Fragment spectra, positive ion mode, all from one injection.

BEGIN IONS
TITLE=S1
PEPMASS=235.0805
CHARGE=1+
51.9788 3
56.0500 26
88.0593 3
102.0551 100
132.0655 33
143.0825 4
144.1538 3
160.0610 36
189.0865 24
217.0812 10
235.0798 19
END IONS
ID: Ranked ion formulas (unconfirmed): C8H12N4NaO3+ 0.09. Fragments with one fitting formula: 160.0610 C6H10NO4+, 132.0655 C5H10NO3+, 102.0551 C4H8NO2+, 56.0500 C3H6N+. Observed at 29 s.

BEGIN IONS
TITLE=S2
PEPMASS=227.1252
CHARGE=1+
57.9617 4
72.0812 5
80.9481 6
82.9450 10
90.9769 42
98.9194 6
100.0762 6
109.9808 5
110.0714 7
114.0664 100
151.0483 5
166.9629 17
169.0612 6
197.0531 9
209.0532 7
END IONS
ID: Possibly a dimer of the ion at 114.0664. Fragments with one fitting formula: 169.0612 C7H9N2O3+, 114.0664 C4H8N3O+, 110.0714 C5H8N3+, 72.0812 C4H10N+. Observed at 18 s.

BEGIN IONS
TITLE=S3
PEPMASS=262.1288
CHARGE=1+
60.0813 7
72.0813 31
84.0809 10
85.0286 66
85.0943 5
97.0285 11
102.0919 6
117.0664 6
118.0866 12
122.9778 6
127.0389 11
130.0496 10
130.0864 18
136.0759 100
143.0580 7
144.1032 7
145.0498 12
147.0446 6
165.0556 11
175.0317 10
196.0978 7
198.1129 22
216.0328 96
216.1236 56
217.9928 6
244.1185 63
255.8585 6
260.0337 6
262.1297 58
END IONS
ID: Ion C11H20NO6+, likely [M+H]+ of C11H19NO6; structure open. (p = 0.70). Observed at 22 s.
Assigned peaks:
  m/z 60.0813 C3H10N+
  m/z 72.0813 C4H10N+
  m/z 84.0809 C5H10N+
  m/z 85.0286 C4H5O2+
  m/z 97.0285 C5H5O2+
  m/z 102.0919 C5H12NO+
  m/z 118.0866 C5H12NO2+
  m/z 127.0389 C6H7O3+
  m/z 130.0496 C5H8NO3+
  m/z 130.0864 C6H12NO2+
  m/z 136.0759 C8H10NO+
  m/z 145.0498 C6H9O4+
  m/z 147.0446 C9H7O2+
  m/z 165.0556 C9H9O3+ (loss of C2H11NO3)
  m/z 196.0978 C10H14NO3+ (loss of CH6O3)
  m/z 198.1129 C10H16NO3+ (loss of CH2O2 + H2O)
  m/z 216.1236 C10H18NO4+ (loss of CH2O2)
  m/z 244.1185 C11H18NO5+ (loss of H2O)
  m/z 262.1297 C11H20NO6+ (precursor)

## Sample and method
Source: Homo sapiens
Acquired on: Q Exactive
Sample: clinical group: osteoarthritis; material: plasma
Study: 05122022 Osteoarthritis plasma
Repository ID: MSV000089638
